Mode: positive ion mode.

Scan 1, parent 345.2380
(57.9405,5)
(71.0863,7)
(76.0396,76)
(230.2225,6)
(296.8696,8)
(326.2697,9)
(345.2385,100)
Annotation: Tentative composition C17H33N2O5+. RT = 412 s.
Ranked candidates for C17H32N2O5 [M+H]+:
- 2-[(2-dodecoxy-2-oxoethyl)carbamoylamino]acetic acid, CCCCCCCCCCCCOC(=O)CNC(=O)NCC(=O)O 22%
- other 78%
Peak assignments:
- 345.2385 precursor
- 76.0396 C2H6NO2+
- 71.0863 C5H11+

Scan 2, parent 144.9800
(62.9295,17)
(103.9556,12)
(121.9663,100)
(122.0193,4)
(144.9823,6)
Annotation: Reads as inorganic or metal-containing ion. A better scan would help confirm this. RT = 414 s

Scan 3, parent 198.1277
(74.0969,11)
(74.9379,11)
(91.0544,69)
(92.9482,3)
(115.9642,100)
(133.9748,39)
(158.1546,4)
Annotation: The ion is C14H16N+. Much of the strong signal is not assigned to this ion. RT = 415 s

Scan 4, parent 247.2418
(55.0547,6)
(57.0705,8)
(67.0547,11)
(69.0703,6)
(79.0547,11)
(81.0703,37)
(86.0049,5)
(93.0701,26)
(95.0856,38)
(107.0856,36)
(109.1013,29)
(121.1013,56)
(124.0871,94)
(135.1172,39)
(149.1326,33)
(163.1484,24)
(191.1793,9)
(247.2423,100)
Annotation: The ion is C18H31+. RT = 418 s.
Ranked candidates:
- octadeca-7,9,12-trien-6-ol, CCCCCC=CCC=CC=CC(O)CCCCC as [M+H-H2O]+ 16%
- octadeca-9,12,15-trien-8-ol, CCC=CCC=CCC=CC(O)CCCCCCC as [M+H-H2O]+ 8%
- octadeca-3,6,9,12-tetraene, CCC=CCC=CCC=CCC=CCCCCC as [M+H]+ 6%
- other 70%
Peak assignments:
- 247.2423 precursor
- 191.1793 C14H23+ (loss of C4H8)
- 163.1484 C12H19+ (loss of C6H12)
- 149.1326 C11H17+ (loss of C7H14)
- 135.1172 C10H15+ (loss of C8H16)
- 121.1013 C9H13+ (loss of C9H18)
- 109.1013 C8H13+ (loss of C10H18)
- 107.0856 C8H11+ (loss of C10H20)
- 95.0856 C7H11+ (loss of C11H20)
- 93.0701 C7H9+ (loss of C11H22)
- 81.0703 C6H9+ (loss of C12H22)
- 79.0547 C6H7+ (loss of C12H24)
- 69.0703 C5H9+ (loss of C13H22)
- 67.0547 C5H7+ (loss of C13H24)
- 57.0705 C4H9+ (loss of C14H22)
- 55.0547 C4H7+ (loss of C14H24)

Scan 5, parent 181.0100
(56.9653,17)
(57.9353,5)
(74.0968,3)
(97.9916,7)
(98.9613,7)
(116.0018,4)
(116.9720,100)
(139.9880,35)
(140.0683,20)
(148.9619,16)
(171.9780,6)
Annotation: Reads as inorganic or metal-containing ion. RT = 418 s

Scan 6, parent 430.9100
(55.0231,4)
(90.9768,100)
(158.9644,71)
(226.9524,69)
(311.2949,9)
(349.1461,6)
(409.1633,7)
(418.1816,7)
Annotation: Reads as inorganic or metal-containing ion. RT = 419 s

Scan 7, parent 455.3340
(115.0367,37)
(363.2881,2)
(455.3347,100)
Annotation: C24H48NaO6+; most likely C24H48O6 as [M+Na]+. No structure assigned. RT = 419 s.
Peak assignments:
- 455.3347 precursor
- 363.2881 C21H40NaO3+ (loss of C3H8O3)
- 115.0367 C3H8NaO3+

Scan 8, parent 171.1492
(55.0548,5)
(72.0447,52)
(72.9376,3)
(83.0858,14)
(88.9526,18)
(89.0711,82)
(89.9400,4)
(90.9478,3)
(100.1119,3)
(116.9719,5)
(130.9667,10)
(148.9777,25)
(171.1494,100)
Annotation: [M+H]+ of C9H18N2O; best candidate, uncertain: 3-Cyclohexyl-1,1-dimethylurea, CN(C)C(=O)NC1CCCCC1. RT = 426 s.
Ranked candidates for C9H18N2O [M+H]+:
- 3-Cyclohexyl-1,1-dimethylurea, CN(C)C(=O)NC1CCCCC1 58%
- other 42%
Peak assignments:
- 171.1494 precursor
- 89.0711 C3H9N2O+ (loss of C6H10)
- 83.0858 C6H11+ (loss of C3H8N2O)
- 72.0447 C3H6NO+ (loss of C6H13N)
- 55.0548 C4H7+ (loss of C5H12N2O)

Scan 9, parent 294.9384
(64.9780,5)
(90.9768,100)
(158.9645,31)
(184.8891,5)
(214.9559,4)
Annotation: Reads as inorganic or metal-containing ion. RT = 427 s

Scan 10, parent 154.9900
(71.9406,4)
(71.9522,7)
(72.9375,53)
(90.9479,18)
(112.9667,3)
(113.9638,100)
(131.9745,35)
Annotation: Reads as inorganic or metal-containing ion. RT = 427 s

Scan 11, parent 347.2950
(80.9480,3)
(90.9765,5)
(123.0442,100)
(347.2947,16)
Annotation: Tentative composition C23H39O2+. RT = 428 s.
Peak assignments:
- 347.2947 precursor
- 123.0442 C7H7O2+

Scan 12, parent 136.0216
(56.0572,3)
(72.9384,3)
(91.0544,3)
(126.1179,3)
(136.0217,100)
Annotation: Tentative composition C7H6NS+. RT = 428 s

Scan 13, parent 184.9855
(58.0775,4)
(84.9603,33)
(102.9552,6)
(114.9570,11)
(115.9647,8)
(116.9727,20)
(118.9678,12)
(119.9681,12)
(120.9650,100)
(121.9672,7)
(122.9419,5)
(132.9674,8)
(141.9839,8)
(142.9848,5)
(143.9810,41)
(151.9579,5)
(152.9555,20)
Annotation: Reads as inorganic or metal-containing ion. RT = 430 s

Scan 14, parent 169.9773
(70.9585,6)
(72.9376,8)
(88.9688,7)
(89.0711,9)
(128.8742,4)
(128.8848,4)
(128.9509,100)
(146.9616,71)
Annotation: Reads as inorganic or metal-containing ion. RT = 430 s

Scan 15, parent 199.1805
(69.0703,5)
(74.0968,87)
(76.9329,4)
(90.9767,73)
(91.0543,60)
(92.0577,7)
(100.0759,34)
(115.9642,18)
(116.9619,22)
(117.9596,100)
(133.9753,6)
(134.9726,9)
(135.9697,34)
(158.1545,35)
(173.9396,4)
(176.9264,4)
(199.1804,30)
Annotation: Tentative composition C11H23N2O+. Much of the strong signal is not assigned to this ion. RT = 432 s

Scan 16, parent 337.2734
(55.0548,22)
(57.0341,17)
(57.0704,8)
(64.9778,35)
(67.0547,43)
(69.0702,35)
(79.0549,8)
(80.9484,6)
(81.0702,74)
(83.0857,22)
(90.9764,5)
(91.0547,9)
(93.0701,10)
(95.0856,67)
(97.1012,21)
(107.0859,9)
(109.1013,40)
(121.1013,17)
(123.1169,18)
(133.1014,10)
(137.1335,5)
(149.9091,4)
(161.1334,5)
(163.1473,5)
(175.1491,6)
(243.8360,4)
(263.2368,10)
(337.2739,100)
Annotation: Tentatively the lipid MG 18:2 (C21H38O4, [M+H-H2O]+). RT = 439 s.
Peak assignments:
- 337.2739 precursor
- 263.2368 C18H31O+ (loss of C3H6O2)
- 175.1491 C13H19+ (loss of C8H18O3)
- 161.1334 C12H17+ (loss of C9H20O3)
- 137.1335 C10H17+
- 133.1014 C10H13+
- 123.1169 C9H15+
- 121.1013 C9H13+
- 109.1013 C8H13+
- 107.0859 C8H11+
- 97.1012 C7H13+
- 95.0856 C7H11+
- 93.0701 C7H9+
- 91.0547 C7H7+
- 83.0857 C6H11+
- 81.0702 C6H9+
- 79.0549 C6H7+
- 69.0702 C5H9+
- 67.0547 C5H7+
- 57.0704 C4H9+
- 57.0341 C3H5O+
- 55.0548 C4H7+

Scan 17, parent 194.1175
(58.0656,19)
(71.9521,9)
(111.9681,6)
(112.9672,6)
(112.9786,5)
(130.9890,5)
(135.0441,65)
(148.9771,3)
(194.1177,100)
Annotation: C11H16NO2+; most likely C11H16NO2 as [M]+. No structure assigned. RT = 439 s.
Ranked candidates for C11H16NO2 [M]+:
- (4-carboxyphenyl)methyl-trimethylazanium, C[N+](C)(C)Cc1ccc(C(=O)O)cc1 48%
- (3-carboxyphenyl)methyl-trimethylazanium, C[N+](C)(C)Cc1cccc(C(=O)O)c1 3%
- other 49%
Peak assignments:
- 194.1177 precursor
- 135.0441 C8H7O2+ (loss of C3H9N)
- 58.0656 C3H8N+ (loss of C8H8O2)

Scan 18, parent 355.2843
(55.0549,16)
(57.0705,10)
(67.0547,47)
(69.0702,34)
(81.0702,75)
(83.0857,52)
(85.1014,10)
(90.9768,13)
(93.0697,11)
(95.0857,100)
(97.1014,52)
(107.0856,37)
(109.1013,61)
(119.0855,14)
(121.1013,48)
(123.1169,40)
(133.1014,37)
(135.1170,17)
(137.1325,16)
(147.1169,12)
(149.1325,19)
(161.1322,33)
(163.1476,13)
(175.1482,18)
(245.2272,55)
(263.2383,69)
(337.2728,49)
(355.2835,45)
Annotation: C21H39O4+; most likely C21H38O4 as [M+H]+. No structure assigned. RT = 439 s.
Peak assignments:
- 355.2835 precursor
- 337.2728 C21H37O3+ (loss of H2O)
- 263.2383 C18H31O+ (loss of C3H8O3)
- 245.2272 C18H29+ (loss of C3H10O4)
- 175.1482 C13H19+ (loss of C8H20O4)
- 163.1476 C12H19+ (loss of C9H20O4)
- 161.1322 C12H17+ (loss of C9H22O4)
- 149.1325 C11H17+
- 147.1169 C11H15+
- 137.1325 C10H17+
- 135.1170 C10H15+
- 133.1014 C10H13+
- 123.1169 C9H15+
- 121.1013 C9H13+
- 119.0855 C9H11+
- 109.1013 C8H13+
- 107.0856 C8H11+
- 97.1014 C7H13+
- 95.0857 C7H11+
- 93.0697 C7H9+
- 85.1014 C6H13+
- 83.0857 C6H11+
- 81.0702 C6H9+
- 69.0702 C5H9+
- 67.0547 C5H7+
- 57.0705 C4H9+
- 55.0549 C4H7+

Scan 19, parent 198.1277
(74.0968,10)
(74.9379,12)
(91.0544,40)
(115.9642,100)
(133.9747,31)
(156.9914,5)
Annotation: The ion is C14H16N+. Much of the strong signal is not assigned to this ion. RT = 447 s

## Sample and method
Species: Rattus norvegicus
MS platform: Q Exactive
Preparation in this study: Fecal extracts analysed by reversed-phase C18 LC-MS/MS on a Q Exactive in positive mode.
Material: feces
Treatment: control diet
Dataset: ONR Primary - Rat - fecal
Keywords: ONR, Stool, metabolomics, sleep, GNPS
Accession: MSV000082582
